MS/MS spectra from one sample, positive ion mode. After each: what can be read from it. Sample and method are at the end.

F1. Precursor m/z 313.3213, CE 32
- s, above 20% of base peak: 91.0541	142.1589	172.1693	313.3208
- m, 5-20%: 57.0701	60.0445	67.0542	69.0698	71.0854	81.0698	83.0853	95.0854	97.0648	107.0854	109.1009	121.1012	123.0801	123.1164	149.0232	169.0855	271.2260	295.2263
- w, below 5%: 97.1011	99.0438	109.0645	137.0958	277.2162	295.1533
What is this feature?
Tentative composition C19H41N2O+. This spectrum alone may not be enough to confirm it. (p = 0.68) The spectrum may be mixed. Elutes at 709 s.
Assigned peaks: 57.0701 = C4H9+; 60.0445 = C2H6NO+; 67.0542 = C5H7+; 69.0698 = C5H9+; 71.0854 = C5H11+; 81.0698 = C6H9+; 83.0853 = C6H11+; 91.0541 = C7H7+; 95.0854 = C7H11+; 97.0648 = C6H9O+; 97.1011 = C7H13+; 107.0854 = C8H11+; 109.0645 = C7H9O+; 109.1009 = C8H13+; 137.0958 = C9H13O+; 142.1589 = C9H20N+; 172.1693 = C10H22NO+; 313.3208 = C19H41N2O+ precursor
Possible structures for C19H40N2O [M+H]+ (probability): N-[3-(dimethylamino)propyl]tetradecanamide, CCCCCCCCCCCCCC(=O)NCCCN(C)C (0.39); other (0.61)

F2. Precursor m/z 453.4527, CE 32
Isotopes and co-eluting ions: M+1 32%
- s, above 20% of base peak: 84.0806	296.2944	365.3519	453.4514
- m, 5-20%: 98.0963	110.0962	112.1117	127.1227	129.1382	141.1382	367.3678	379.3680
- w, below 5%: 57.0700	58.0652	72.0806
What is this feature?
Ion C27H57N4O+, likely [M+H]+ of C27H56N4O; structure open. (p = 0.83). Elutes at 733 s.
Assigned peaks: 57.0700 = C4H9+; 58.0652 = C3H8N+; 72.0806 = C4H10N+; 84.0806 = C5H10N+; 98.0963 = C6H12N+; 110.0962 = C7H12N+; 112.1117 = C7H14N+; 127.1227 = C7H15N2+; 129.1382 = C7H17N2+; 141.1382 = C8H17N2+; 296.2944 = C19H38NO+; 365.3519 = C23H45N2O+ (C4H12N2 lost); 367.3678 = C23H47N2O+ (C4H10N2 lost); 379.3680 = C24H47N2O+ (C3H10N2 lost); 453.4514 = C27H57N4O+ precursor
Possible structures for C27H56N4O [M+H]+ (probability): 13-methyl-8-tridecyl-1,5,9,13-tetrazacycloheptadecan-6-one, CCCCCCCCCCCCCC1CC(=O)NCCCNCCCCN(C)CCCN1 (0.05); 8-tetradecyl-1,5,9,13-tetrazacycloheptadecan-6-one, CCCCCCCCCCCCCCC1CC(=O)NCCCNCCCCNCCCN1 (0.05); other (0.90)

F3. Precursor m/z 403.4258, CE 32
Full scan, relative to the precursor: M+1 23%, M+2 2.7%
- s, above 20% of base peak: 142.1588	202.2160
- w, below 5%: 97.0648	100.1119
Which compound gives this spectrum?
Tentative composition C24H55N2O2+. (p = 0.58). Elutes at 725 s.
Assigned peaks: 97.0648 = C6H9O+; 100.1119 = C6H14N+; 142.1588 = C9H20N+; 202.2160 = C12H28NO+

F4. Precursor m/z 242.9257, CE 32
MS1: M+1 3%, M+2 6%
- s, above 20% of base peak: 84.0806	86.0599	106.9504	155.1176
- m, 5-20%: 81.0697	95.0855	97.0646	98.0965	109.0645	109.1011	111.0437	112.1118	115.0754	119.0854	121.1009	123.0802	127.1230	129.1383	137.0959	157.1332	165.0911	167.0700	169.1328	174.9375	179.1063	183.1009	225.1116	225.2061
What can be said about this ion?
No annotation. Elutes at 733 s.

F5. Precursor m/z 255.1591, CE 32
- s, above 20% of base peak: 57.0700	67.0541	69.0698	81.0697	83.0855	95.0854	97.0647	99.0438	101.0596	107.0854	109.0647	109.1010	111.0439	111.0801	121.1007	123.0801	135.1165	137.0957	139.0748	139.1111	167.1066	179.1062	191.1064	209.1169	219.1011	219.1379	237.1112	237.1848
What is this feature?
Ion C14H23O4+, likely [M+H]+ of C14H22O4; structure open. (p = 0.77) The spectrum may be mixed. Elutes at 718 s.
Assigned peaks: 57.0700 = C4H9+; 67.0541 = C5H7+; 69.0698 = C5H9+; 81.0697 = C6H9+; 83.0855 = C6H11+; 95.0854 = C7H11+; 97.0647 = C6H9O+; 99.0438 = C5H7O2+; 101.0596 = C5H9O2+; 107.0854 = C8H11+; 109.0647 = C7H9O+; 109.1010 = C8H13+; 111.0439 = C6H7O2+; 111.0801 = C7H11O+; 135.1165 = C10H15+; 137.0957 = C9H13O+; 139.0748 = C8H11O2+; 139.1111 = C9H15O+; 167.1066 = C10H15O2+ (C4H8O2 lost); 179.1062 = C11H15O2+ (C3H8O2 lost); 191.1064 = C12H15O2+ (C2H8O2 lost); 209.1169 = C12H17O3+ (C2H6O lost); 219.1379 = C14H19O2+ (2 H2O lost)

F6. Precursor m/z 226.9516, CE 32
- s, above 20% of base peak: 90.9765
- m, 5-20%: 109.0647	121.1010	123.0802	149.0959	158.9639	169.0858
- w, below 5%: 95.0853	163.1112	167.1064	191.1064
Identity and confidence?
Likely salt cluster ion: C3HO4F3Na3+. This scan alone may not settle the call. (p = 0.95) The spectrum may be mixed. Elutes at 729 s.

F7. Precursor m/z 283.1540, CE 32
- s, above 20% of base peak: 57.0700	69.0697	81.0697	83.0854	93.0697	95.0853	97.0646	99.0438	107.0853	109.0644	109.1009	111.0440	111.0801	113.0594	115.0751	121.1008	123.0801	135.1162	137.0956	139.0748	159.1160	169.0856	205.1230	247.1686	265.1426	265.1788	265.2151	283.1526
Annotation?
Ion C15H23O5+, likely [M+H]+ of C15H22O5; structure open. (p = 0.78) The spectrum may be mixed. Elutes at 719 s.
Assigned peaks: 57.0700 = C4H9+; 69.0697 = C5H9+; 81.0697 = C6H9+; 83.0854 = C6H11+; 93.0697 = C7H9+; 95.0853 = C7H11+; 97.0646 = C6H9O+; 99.0438 = C5H7O2+; 107.0853 = C8H11+; 109.0644 = C7H9O+; 109.1009 = C8H13+; 111.0440 = C6H7O2+; 111.0801 = C7H11O+; 113.0594 = C6H9O2+; 115.0751 = C6H11O2+; 135.1162 = C10H15+; 137.0956 = C9H13O+; 139.0748 = C8H11O2+; 159.1160 = C12H15+; 169.0856 = C9H13O3+; 205.1230 = C13H17O2+ (C2H6O3 lost); 265.1426 = C15H21O4+ (H2O lost); 283.1526 = C15H23O5+ precursor

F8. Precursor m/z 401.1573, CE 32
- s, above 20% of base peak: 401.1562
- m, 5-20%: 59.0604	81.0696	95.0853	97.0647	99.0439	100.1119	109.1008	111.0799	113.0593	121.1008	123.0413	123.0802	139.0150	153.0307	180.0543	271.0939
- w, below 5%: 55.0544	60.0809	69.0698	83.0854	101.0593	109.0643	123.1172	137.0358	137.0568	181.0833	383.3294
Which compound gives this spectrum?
Tentative composition C20H26NaO7+. (p = 0.56) The spectrum may be mixed. Elutes at 728 s.
Assigned peaks: 55.0544 = C4H7+; 69.0698 = C5H9+; 81.0696 = C6H9+; 83.0854 = C6H11+; 95.0853 = C7H11+; 97.0647 = C6H9O+; 99.0439 = C5H7O2+; 101.0593 = C5H9O2+; 109.0643 = C7H9O+; 109.1008 = C8H13+; 111.0799 = C7H11O+; 113.0593 = C6H9O2+; 123.0413 = C5H8NaO2+; 137.0568 = C6H10NaO2+; 153.0307 = C9H6NaO+; 180.0543 = C11H9NaO+•; 181.0833 = C8H14NaO3+; 271.0939 = C14H16NaO4+; 401.1562 = C20H26NaO7+ precursor

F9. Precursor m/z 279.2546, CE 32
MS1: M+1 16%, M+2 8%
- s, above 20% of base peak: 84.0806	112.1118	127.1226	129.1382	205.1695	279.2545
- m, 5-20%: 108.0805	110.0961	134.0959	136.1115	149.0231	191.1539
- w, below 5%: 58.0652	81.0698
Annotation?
By mass alone: 136.1115 C9H14N+, 134.0959 C9H12N+, 129.1382 C7H17N2+, 127.1226 C7H15N2+, 112.1118 C7H14N+, 110.0961 C7H12N+, 108.0805 C7H10N+, 84.0806 C5H10N+. Commonly read as 84.0806 (lysine or pipecolate immonium), though other structures fit. Candidate ion formulas, none certain: C16H31N4+ 0.33. Elutes at 732 s.

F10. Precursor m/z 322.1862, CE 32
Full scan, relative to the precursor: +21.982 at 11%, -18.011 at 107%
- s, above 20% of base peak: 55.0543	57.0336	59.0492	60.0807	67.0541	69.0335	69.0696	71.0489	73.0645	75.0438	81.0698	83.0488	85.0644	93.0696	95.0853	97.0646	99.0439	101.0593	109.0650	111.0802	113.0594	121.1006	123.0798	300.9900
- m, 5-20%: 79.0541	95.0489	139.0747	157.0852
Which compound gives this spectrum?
Tentative composition C14H28NO7+. (p = 0.90). Elutes at 712 s.
Assigned peaks: 55.0543 = C4H7+; 57.0336 = C3H5O+; 59.0492 = C3H7O+; 67.0541 = C5H7+; 69.0335 = C4H5O+; 69.0696 = C5H9+; 71.0489 = C4H7O+; 73.0645 = C4H9O+; 75.0438 = C3H7O2+; 79.0541 = C6H7+; 81.0698 = C6H9+; 83.0488 = C5H7O+; 85.0644 = C5H9O+; 93.0696 = C7H9+; 95.0489 = C6H7O+; 95.0853 = C7H11+; 97.0646 = C6H9O+; 99.0439 = C5H7O2+; 101.0593 = C5H9O2+; 109.0650 = C7H9O+; 111.0802 = C7H11O+; 113.0594 = C6H9O2+; 139.0747 = C8H11O2+; 157.0852 = C8H13O3+

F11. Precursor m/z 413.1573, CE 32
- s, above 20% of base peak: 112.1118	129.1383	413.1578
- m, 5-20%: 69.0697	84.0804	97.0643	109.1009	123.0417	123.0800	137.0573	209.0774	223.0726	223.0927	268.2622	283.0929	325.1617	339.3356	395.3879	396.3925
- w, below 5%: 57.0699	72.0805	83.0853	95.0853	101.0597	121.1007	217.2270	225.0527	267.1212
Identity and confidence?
By mass alone: 129.1383 C7H17N2+, 112.1118 C7H14N+, 109.1009 C8H13+, 95.0853 C7H11+, 84.0804 C5H10N+, 83.0853 C6H11+, 72.0805 C4H10N+, 69.0697 C5H9+, 57.0699 C4H9+. Commonly read as 84.0804 (lysine or pipecolate immonium), though other structures fit. Candidate ion formulas, none certain: C19H21N6O5+ 0.10. The spectrum may be mixed. Elutes at 739 s.

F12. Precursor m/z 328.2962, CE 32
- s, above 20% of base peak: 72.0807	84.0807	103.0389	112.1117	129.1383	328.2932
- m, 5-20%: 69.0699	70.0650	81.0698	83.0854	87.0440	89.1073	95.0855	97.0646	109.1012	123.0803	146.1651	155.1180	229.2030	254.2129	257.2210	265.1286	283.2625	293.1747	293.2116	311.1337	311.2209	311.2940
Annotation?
By mass alone: 155.1180 C8H15N2O+, 146.1651 C7H20N3+, 129.1383 C7H17N2+, 112.1117 C7H14N+, 109.1012 C8H13+, 103.0389 C4H7O3+, 95.0855 C7H11+, 89.1073 C4H13N2+, 87.0440 C4H7O2+, 84.0807 C5H10N+, 83.0854 C6H11+, 81.0698 C6H9+, 72.0807 C4H10N+, 70.0650 C4H8N+, 69.0699 C5H9+. Commonly read as 84.0807 (lysine or pipecolate immonium), 70.0650 (proline immonium), though other structures fit. The spectrum may be mixed. Elutes at 734 s.

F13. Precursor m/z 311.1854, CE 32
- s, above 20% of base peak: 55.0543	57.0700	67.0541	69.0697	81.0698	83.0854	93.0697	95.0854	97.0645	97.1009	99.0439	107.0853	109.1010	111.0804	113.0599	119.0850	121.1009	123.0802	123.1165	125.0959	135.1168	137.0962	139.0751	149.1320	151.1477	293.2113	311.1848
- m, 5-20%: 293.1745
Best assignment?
Tentative composition C17H27O5+. This spectrum alone may not be enough to confirm it. (p = 0.76) The spectrum may be mixed. Elutes at 712 s.
Assigned peaks: 55.0543 = C4H7+; 57.0700 = C4H9+; 67.0541 = C5H7+; 69.0697 = C5H9+; 81.0698 = C6H9+; 83.0854 = C6H11+; 93.0697 = C7H9+; 95.0854 = C7H11+; 97.0645 = C6H9O+; 97.1009 = C7H13+; 99.0439 = C5H7O2+; 107.0853 = C8H11+; 109.1010 = C8H13+; 111.0804 = C7H11O+; 113.0599 = C6H9O2+; 119.0850 = C9H11+; 125.0959 = C8H13O+; 135.1168 = C10H15+; 137.0962 = C9H13O+; 139.0751 = C8H11O2+; 149.1320 = C11H17+; 151.1477 = C11H19+; 293.1745 = C17H25O4+ (H2O lost); 311.1848 = C17H27O5+ precursor

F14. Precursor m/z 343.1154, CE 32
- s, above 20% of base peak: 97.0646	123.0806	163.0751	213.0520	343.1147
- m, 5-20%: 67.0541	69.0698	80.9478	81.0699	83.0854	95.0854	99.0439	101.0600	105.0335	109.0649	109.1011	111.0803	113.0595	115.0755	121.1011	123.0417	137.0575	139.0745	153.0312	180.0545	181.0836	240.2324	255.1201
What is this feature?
Ion C14H24KO7+, likely [M+K]+ of C14H24O7; structure open. Another ion of the same compound would help confirm this. (p = 0.90) The spectrum may be mixed. Elutes at 729 s.
Assigned peaks: 67.0541 = C5H7+; 69.0698 = C5H9+; 81.0699 = C6H9+; 83.0854 = C6H11+; 95.0854 = C7H11+; 97.0646 = C6H9O+; 99.0439 = C5H7O2+; 101.0600 = C5H9O2+; 105.0335 = C7H5O+; 109.0649 = C7H9O+; 109.1011 = C8H13+; 111.0803 = C7H11O+; 113.0595 = C6H9O2+; 115.0755 = C6H11O2+; 139.0745 = C8H11O2+; 153.0312 = C6H10KO2+; 163.0751 = C10H11O2+; 213.0520 = C8H14KO4+; 343.1147 = C14H24KO7+ precursor

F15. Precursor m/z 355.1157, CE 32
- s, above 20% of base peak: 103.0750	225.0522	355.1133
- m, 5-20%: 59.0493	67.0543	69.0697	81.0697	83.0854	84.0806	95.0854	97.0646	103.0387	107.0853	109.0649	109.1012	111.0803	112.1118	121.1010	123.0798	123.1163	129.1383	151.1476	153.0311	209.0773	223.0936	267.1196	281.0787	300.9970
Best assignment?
By mass alone: 151.1476 C11H19+, 129.1383 C7H17N2+, 112.1118 C7H14N+, 109.1012 C8H13+, 107.0853 C8H11+, 103.0387 C4H7O3+, 95.0854 C7H11+, 84.0806 C5H10N+, 83.0854 C6H11+, 81.0697 C6H9+, 69.0697 C5H9+, 67.0543 C5H7+, 59.0493 C3H7O+. Commonly read as 84.0806 (lysine or pipecolate immonium), though other structures fit. Candidate ion formulas, none certain: C16H15N6O4+ 0.09. The spectrum may be mixed. Elutes at 736 s.

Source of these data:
Organism: Mus musculus
Instrument: Thermo Q Exactive HF hybrid Orbitrap
Material: liver
Medium: standard chow diet
Title: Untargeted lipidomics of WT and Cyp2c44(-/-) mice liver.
